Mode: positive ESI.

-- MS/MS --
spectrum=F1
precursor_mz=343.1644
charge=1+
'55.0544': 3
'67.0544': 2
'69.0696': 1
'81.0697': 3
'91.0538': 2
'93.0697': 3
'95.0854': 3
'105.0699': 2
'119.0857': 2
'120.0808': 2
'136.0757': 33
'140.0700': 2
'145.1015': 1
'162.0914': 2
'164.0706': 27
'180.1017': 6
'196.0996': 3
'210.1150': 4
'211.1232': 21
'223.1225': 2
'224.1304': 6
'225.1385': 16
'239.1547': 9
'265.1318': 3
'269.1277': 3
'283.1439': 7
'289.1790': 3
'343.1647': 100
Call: Ion formula probably C19H23N2O4+. Possibly formed in the source. tR 4.8 min.
Peak formulas, by exact mass: m/z 343.1647 C19H23N2O4+ (precursor) | m/z 283.1439 C17H19N2O2+ (C2H4O2 lost) | m/z 269.1277 C16H17N2O2+ (C3H6O2 lost) | m/z 239.1547 C16H19N2+ (C3H4O4 lost) | m/z 225.1385 C15H17N2+ (C4H6O4 lost) | m/z 224.1304 C15H16N2+• | m/z 223.1225 C15H15N2+ (C4H8O4 lost) | m/z 211.1232 C14H15N2+ (C5H8O4 lost) | m/z 210.1150 C14H14N2+• | m/z 180.1017 C10H14NO2+ (C9H9NO2 lost) | m/z 164.0706 C9H10NO2+ (C10H13NO2 lost) | m/z 162.0914 C10H12NO+ (C9H11NO3 lost) | m/z 145.1015 C11H13+ (C8H10N2O4 lost) | m/z 140.0700 C7H10NO2+ | m/z 136.0757 C8H10NO+ | m/z 120.0808 C8H10N+ | m/z 119.0857 C9H11+ | m/z 105.0699 C8H9+ | m/z 95.0854 C7H11+ | m/z 93.0697 C7H9+ | m/z 91.0538 C7H7+ | m/z 81.0697 C6H9+ | m/z 69.0696 C5H9+ | m/z 67.0544 C5H7+ | m/z 55.0544 C4H7+

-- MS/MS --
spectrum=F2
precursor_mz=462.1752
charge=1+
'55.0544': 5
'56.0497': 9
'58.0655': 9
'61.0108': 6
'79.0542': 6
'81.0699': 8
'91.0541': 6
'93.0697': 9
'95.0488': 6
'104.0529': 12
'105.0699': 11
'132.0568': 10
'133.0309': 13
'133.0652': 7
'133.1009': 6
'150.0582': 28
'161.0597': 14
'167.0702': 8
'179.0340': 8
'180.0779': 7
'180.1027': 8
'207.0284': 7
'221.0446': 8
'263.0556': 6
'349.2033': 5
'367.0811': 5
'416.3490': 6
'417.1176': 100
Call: Ion C23H28NO9+, likely [M+NH4]+ of C23H24O9; structure open. This scan alone may not settle the call. tR 4.9 min.
Peak formulas, by exact mass: m/z 417.1176 C21H21O9+ (C2H7N lost) | m/z 367.0811 C20H15O7+ (C3H13NO2 lost) | m/z 263.0556 C13H11O6+ (C10H17NO3 lost) | m/z 221.0446 C11H9O5+ | m/z 207.0284 C10H7O5+ | m/z 180.1027 C10H14NO2+ | m/z 179.0340 C9H7O4+ | m/z 167.0702 C9H11O3+ | m/z 161.0597 C10H9O2+ | m/z 133.1009 C10H13+ | m/z 133.0652 C9H9O+ | m/z 105.0699 C8H9+ | m/z 95.0488 C6H7O+ | m/z 93.0697 C7H9+ | m/z 91.0541 C7H7+ | m/z 81.0699 C6H9+ | m/z 79.0542 C6H7+ | m/z 55.0544 C4H7+
Candidates for C23H24O9 [M+NH4]+, with the chance of each: 0.13 CCOc1c(OC)cc(C2Oc3c(OC)cc4ccc(=O)oc4c3OC2CO)cc1OC (in silico) | 0.87 not listed

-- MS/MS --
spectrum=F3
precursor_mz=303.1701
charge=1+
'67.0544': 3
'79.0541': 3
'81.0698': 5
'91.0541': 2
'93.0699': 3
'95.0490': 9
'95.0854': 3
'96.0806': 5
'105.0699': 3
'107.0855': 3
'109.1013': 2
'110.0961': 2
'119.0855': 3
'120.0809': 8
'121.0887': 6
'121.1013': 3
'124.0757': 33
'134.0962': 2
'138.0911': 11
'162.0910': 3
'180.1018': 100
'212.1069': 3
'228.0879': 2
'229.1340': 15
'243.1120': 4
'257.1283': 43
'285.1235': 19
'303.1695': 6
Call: Ion formula probably C17H23N2O3+. tR 4.8 min.
Peak formulas, by exact mass: m/z 303.1695 C17H23N2O3+ (precursor) | m/z 257.1283 C15H17N2O2+ (C2H6O lost) | m/z 243.1120 C14H15N2O2+ (C3H8O lost) | m/z 229.1340 C14H17N2O+ (C3H6O2 lost) | m/z 180.1018 C10H14NO2+ (C7H9NO lost) | m/z 138.0911 C8H12NO+ (C9H11NO2 lost) | m/z 124.0757 C7H10NO+ (C10H13NO2 lost) | m/z 120.0809 C8H10N+ (C9H13NO3 lost) | m/z 96.0806 C6H10N+ | m/z 95.0490 C6H7O+ | m/z 81.0698 C6H9+

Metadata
Source: Mus musculus
Instrument: Q Exactive
Preparation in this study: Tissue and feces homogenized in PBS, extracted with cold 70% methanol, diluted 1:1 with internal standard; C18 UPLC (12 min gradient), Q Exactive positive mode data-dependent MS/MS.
Genotype: Baat knockout
Material: feces
Extract: 70% methanol
Project: BAAT knockout mouse metabolome
